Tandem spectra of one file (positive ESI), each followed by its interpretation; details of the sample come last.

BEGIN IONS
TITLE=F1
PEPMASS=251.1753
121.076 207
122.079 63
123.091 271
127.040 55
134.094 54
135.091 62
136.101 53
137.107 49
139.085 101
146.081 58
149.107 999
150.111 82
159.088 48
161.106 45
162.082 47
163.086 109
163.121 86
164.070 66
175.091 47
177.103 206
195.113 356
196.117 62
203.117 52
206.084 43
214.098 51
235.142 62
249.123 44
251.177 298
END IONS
Ion C14H23N2O2+, likely [M+H]+ of C14H22N2O2; structure open. Elutes at 99 s.
Possible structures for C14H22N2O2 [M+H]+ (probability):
  4-[6-(dimethylamino)-3-pyridinyl]-2,2-dimethyloxan-4-ol, CN(C)c1ccc(C2(O)CCOC(C)(C)C2)cn1 (13%)
  not listed (87%)
Peaks:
  m/z 251.177 C14H23N2O2+ (precursor)
  m/z 235.142 C13H19N2O2+
  m/z 203.117 C12H15N2O+
  m/z 195.113 C10H15N2O2+
  m/z 177.103 C10H13N2O+
  m/z 164.070 C9H10NO2+
  m/z 163.121 C10H15N2+
  m/z 163.086 C9H11N2O+
  m/z 161.106 C10H13N2+
  m/z 149.107 C9H13N2+
  m/z 139.085 C7H11N2O+
  m/z 137.107 C8H13N2+
  m/z 123.091 C7H11N2+
  m/z 121.076 C7H9N2+

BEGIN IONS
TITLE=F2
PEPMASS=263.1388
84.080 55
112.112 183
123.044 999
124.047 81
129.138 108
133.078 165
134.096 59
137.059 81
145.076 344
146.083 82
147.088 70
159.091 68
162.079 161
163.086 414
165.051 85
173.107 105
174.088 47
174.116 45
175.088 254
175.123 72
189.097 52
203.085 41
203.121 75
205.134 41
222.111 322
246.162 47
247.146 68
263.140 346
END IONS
Tentative composition C14H19N2O3+. Elutes at 99 s.
Peaks:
  m/z 263.140 C14H19N2O3+ (precursor)
  m/z 222.111 C12H16NO3+
  m/z 205.134 C12H17N2O+
  m/z 175.123 C11H15N2+
  m/z 173.107 C11H13N2+
  m/z 163.086 C9H11N2O+
  m/z 159.091 C10H11N2+
  m/z 145.076 C9H9N2+
  m/z 137.059 C8H9O2+
  m/z 134.096 C9H12N+
  m/z 123.044 C7H7O2+
  m/z 112.112 C7H14N+
  m/z 84.080 C5H10N+

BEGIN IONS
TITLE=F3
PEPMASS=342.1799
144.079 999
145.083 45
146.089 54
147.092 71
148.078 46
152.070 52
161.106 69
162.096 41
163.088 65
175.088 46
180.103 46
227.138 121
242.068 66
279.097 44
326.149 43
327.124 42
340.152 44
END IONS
Tentative composition C19H24N3O3+. Elutes at 99 s.
Peaks:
  m/z 326.149 C18H20N3O3+
  m/z 227.138 C11H19N2O3+
  m/z 161.106 C10H13N2+
  m/z 152.070 C8H10NO2+
  m/z 144.079 C10H10N+

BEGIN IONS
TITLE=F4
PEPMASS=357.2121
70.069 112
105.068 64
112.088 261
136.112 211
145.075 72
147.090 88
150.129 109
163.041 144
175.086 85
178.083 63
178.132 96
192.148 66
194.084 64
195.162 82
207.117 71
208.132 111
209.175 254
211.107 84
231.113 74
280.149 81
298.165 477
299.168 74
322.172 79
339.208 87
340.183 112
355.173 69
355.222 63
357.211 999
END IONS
Ion C16H29N4O5+, likely [M+H]+ of C16H28N4O5; structure open. Elutes at 103 s.
Peaks:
  m/z 357.211 C16H29N4O5+ (precursor)
  m/z 340.183 C16H26N3O5+
  m/z 322.172 C16H24N3O4+
  m/z 298.165 C15H24NO5+
  m/z 231.113 C13H15N2O2+
  m/z 211.107 C10H15N2O3+
  m/z 209.175 C11H21N4+
  m/z 192.148 C11H18N3+
  m/z 178.083 C5H12N3O4+
  m/z 175.086 C10H11N2O+
  m/z 150.129 C10H16N+
  m/z 145.075 C9H9N2+
  m/z 136.112 C9H14N+
  m/z 112.088 C5H10N3+

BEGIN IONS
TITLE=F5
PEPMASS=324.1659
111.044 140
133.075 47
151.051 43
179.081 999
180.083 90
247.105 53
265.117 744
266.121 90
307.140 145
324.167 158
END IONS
Precursor loses NH3 to 307.140. Ranked ion formulas (unconfirmed): C17H23N3NaO2+ (score 0.09, explains 80%). Elutes at 104 s.

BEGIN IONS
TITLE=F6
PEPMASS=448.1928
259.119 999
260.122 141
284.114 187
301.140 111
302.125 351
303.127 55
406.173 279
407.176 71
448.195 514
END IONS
[M+H]+ of C19H25N7O6; best candidate, uncertain: NC1=NC2NCC(CNc3ccc(C(=O)NC(CCC(=O)O)C(=O)O)cc3)NC2C(=O)N1. Likely class: Carboxylic acids and derivatives. Elutes at 107 s.
Possible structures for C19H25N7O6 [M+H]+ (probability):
  NC1=NC2NCC(CNc3ccc(C(=O)NC(CCC(=O)O)C(=O)O)cc3)NC2C(=O)N1 (58%)
  not listed (42%)
Peaks:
  m/z 448.195 C19H26N7O6+ (precursor)
  m/z 406.173 C18H24N5O6+
  m/z 302.125 C14H16N5O3+

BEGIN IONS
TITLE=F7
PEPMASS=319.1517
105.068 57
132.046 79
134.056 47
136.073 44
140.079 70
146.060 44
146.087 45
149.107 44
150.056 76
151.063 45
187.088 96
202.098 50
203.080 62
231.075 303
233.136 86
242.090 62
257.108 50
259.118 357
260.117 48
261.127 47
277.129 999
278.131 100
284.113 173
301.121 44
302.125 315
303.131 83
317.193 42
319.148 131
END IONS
Tentative composition C14H19N6O3+. This scan alone may not settle the call. Elutes at 115 s.
Peaks:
  m/z 319.148 C14H19N6O3+ (precursor)
  m/z 302.125 C14H16N5O3+
  m/z 284.113 C14H14N5O2+
  m/z 277.129 C13H17N4O3+
  m/z 259.118 C13H15N4O2+
  m/z 231.075 C12H11N2O3+
  m/z 203.080 C11H11N2O2+
  m/z 202.098 C11H12N3O+
  m/z 150.056 C8H8NO2+
  m/z 149.107 C9H13N2+
  m/z 146.060 C9H8NO+
  m/z 134.056 C3H8N3O3+
  m/z 105.068 C8H9+

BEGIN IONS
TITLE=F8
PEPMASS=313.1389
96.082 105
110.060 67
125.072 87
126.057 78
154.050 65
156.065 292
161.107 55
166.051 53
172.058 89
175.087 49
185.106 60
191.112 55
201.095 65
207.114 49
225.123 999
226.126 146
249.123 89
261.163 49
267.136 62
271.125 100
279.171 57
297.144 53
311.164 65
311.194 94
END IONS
Ion C14H21N2O6+, likely [M+H]+ of C14H20N2O6; structure open. This scan alone may not settle the call. Elutes at 117 s.
Peaks:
  m/z 267.136 C13H19N2O4+
  m/z 249.123 C13H17N2O3+
  m/z 225.123 C11H17N2O3+
  m/z 207.114 C11H15N2O2+
  m/z 185.106 C12H13N2+
  m/z 175.087 C10H11N2O+
  m/z 166.051 C8H8NO3+
  m/z 161.107 C10H13N2+
  m/z 156.065 C7H10NO3+
  m/z 154.050 C7H8NO3+
  m/z 125.072 C6H9N2O+
  m/z 110.060 C6H8NO+
  m/z 96.082 C6H10N+

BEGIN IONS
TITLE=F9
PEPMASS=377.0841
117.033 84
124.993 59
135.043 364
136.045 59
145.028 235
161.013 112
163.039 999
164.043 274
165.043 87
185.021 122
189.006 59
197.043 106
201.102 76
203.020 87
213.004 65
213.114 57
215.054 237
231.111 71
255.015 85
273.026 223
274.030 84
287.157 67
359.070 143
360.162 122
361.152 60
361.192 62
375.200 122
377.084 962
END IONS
[M+Na]+ of C16H18O9; best candidate, uncertain: Chlorogenic Acid, O=C(C=Cc1ccc(O)c(O)c1)OC1CC(O)(C(=O)O)CC(O)C1O. Elutes at 120 s.
Possible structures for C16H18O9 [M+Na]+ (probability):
  Chlorogenic Acid, O=C(C=Cc1ccc(O)c(O)c1)OC1CC(O)(C(=O)O)CC(O)C1O (53%)
  Cryptochlorogenic acid, O=C(C=Cc1ccc(O)c(O)c1)OC1C(O)CC(O)(C(=O)O)CC1O (13%)
  1-Caffeoylquinic acid, O=C(C=Cc1ccc(O)c(O)c1)OC1(C(=O)O)CC(O)C(O)C(O)C1 (5%)
  not listed (29%)
Peaks:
  m/z 377.084 C16H18NaO9+ (precursor)
  m/z 359.070 C16H16NaO8+
  m/z 273.026 C10H9O9+
  m/z 255.015 C10H7O8+
  m/z 213.004 C8H5O7+
  m/z 203.020 C7H7O7+
  m/z 185.021 C9H6NaO3+
  m/z 163.039 C9H7O3+
  m/z 145.028 C9H5O2+
  m/z 117.033 C8H5O+

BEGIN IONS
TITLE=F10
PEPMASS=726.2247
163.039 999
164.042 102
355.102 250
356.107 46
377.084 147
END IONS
[2M+NH4]+ of C16H18O9; a weak lead is Chlorogenic Acid, O=C(C=Cc1ccc(O)c(O)c1)OC1CC(O)(C(=O)O)CC(O)C1O or something close to it. This ion alone may not settle the call. Elutes at 125 s.
Peaks:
  m/z 377.084 C18H17O9+
  m/z 355.102 C16H19O9+
  m/z 163.039 C9H7O3+

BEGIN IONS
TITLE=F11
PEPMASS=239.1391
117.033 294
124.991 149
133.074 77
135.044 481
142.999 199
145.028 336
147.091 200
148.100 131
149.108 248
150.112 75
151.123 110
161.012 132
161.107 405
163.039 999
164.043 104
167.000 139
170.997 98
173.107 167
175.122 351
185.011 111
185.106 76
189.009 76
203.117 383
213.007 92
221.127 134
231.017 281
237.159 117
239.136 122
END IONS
Ion C12H19N2O3+, likely [M+H]+ of C12H18N2O3; structure open. Elutes at 125 s.
Possible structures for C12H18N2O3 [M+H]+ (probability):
  OCC(O)C(O)Cc1cnc2c(n1)CCCC2 (in silico) (13%)
  Cc1cc(C2CC(O)C(CO)O2)c(C)nc1N (4%)
  not listed (83%)
Peaks:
  m/z 239.136 C12H19N2O3+ (precursor)
  m/z 221.127 C12H17N2O2+
  m/z 203.117 C12H15N2O+
  m/z 185.106 C12H13N2+
  m/z 175.122 C11H15N2+
  m/z 173.107 C11H13N2+
  m/z 161.107 C10H13N2+
  m/z 151.123 C9H15N2+
  m/z 149.108 C9H13N2+
  m/z 135.044 C8H7O2+
  m/z 117.033 C8H5O+

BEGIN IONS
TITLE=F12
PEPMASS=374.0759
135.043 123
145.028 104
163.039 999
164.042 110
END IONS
Ranked ion formulas (unconfirmed): C20H12N3O5+ (score 0.33, explains 94%). Elutes at 126 s.

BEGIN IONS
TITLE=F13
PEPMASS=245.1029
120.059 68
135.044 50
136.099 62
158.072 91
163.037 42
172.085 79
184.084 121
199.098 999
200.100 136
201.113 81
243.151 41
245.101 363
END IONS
Ion C12H13N4O2+, likely [M+H]+ of C12H12N4O2; structure open. Elutes at 128 s.
Peaks:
  m/z 245.101 C12H13N4O2+ (precursor)
  m/z 201.113 C11H13N4+
  m/z 199.098 C11H11N4+
  m/z 135.044 C8H7O2+

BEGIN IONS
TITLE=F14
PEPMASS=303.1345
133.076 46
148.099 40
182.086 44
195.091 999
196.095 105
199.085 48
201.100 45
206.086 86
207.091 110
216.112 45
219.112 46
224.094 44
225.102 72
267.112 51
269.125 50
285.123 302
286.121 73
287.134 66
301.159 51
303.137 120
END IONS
[M+H]+ of C16H18N2O4; best candidate, uncertain: Aspergillspin B, OCC(O)C(O)CC(O)c1nccc2c1[nH]c1ccccc12. Likely class: Harmala alkaloids. Elutes at 132 s.
Possible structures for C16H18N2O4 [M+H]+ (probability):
  Aspergillspin B, OCC(O)C(O)CC(O)c1nccc2c1[nH]c1ccccc12 (58%)
  not listed (42%)
Peaks:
  m/z 285.123 C16H17N2O3+
  m/z 267.112 C16H15N2O2+
  m/z 225.102 C14H13N2O+
  m/z 219.112 C12H15N2O2+
  m/z 207.091 C14H11N2+
  m/z 201.100 C12H13N2O+
  m/z 199.085 C12H11N2O+
  m/z 195.091 C13H11N2+
  m/z 133.076 C8H9N2+

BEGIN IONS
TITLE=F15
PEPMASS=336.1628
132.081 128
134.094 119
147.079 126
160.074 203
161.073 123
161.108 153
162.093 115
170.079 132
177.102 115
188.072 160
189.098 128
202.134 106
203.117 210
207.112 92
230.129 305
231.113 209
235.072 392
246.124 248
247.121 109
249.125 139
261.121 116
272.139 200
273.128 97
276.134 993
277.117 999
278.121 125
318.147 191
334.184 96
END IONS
Reads as calcium adduct ion (CaC17H28O4+). Elutes at 132 s.

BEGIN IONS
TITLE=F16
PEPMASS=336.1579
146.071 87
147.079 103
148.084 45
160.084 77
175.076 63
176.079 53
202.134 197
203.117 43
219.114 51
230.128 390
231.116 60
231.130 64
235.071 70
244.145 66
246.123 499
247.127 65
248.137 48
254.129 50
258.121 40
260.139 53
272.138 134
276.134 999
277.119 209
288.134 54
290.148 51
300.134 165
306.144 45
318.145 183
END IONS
Ranked ion formulas (unconfirmed): C16H22N3O5+ (score 0.14, explains 93%). Elutes at 134 s.

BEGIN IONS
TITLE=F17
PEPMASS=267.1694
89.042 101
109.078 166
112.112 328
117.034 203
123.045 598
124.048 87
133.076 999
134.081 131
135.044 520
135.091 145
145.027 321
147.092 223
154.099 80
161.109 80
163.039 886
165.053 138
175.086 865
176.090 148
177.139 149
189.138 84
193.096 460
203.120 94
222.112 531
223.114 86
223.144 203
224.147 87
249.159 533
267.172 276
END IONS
Precursor loses H2O to 249.159, C2H7N to 222.112. Ranked ion formulas (unconfirmed): C14H23N2O3+ (score 0.85, explains 74%). Under C14H23N2O3+: peaks explained: 249.159 C14H21N2O2+, 223.144 C12H19N2O2+, 222.112 C12H16NO3+, 193.096 C10H13N2O2+, 189.138 C12H17N2+, 177.139 C11H17N2+, 165.053 C9H9O3+, 145.027 C9H5O2+, 135.044 C8H7O2+, 133.076 C8H9N2+, 123.045 C7H7O2+, 117.034 C8H5O+, 112.112 C7H14N+. Elutes at 136 s.

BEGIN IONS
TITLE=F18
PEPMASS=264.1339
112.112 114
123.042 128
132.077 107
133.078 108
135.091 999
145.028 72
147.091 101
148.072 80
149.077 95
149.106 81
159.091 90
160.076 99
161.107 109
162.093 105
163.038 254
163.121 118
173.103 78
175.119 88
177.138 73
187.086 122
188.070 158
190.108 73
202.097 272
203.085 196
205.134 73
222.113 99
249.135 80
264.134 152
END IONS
Ranked ion formulas (unconfirmed): C13H18N3O3+ (score 0.56, explains 86%). Top candidate: [M+H]+ of C13H17N3O3. Under C13H18N3O3+: peaks explained: 222.113 C12H16NO3+, 205.134 C12H17N2O+, 202.097 C11H12N3O+, 188.070 C11H10NO2+, 187.086 C11H11N2O+, 177.138 C11H17N2+, 163.038 C9H7O3+, 162.093 C10H12NO+, 161.107 C10H13N2+, 160.076 C10H10NO+, 159.091 C10H11N2+, 149.106 C9H13N2+, 148.072 C4H10N3O3+, 145.028 C9H5O2+, 132.077 C4H10N3O2+, 112.112 C7H14N+. Elutes at 143 s.

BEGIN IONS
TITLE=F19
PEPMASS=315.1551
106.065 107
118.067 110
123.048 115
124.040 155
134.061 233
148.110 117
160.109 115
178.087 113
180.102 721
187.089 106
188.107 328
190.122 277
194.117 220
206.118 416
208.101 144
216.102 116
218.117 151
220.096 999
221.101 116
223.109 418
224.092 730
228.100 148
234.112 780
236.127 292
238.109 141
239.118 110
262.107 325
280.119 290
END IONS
Precursor loses H2O + NH3 to 280.119, C3H9NO2 to 224.092. Low-mass fragments fit 106.065 C7H8N+. Ranked ion formulas (unconfirmed): C14H23N2O6+ (score 0.30, explains 92%). Elutes at 144 s.

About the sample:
Organism or sample type: Solanum tuberosum
Mass spectrometer: maXis
Preparation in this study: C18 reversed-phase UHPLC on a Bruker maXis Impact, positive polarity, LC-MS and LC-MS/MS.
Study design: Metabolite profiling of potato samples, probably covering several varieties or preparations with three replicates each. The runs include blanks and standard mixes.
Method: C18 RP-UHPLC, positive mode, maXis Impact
Project: Food potato 2018
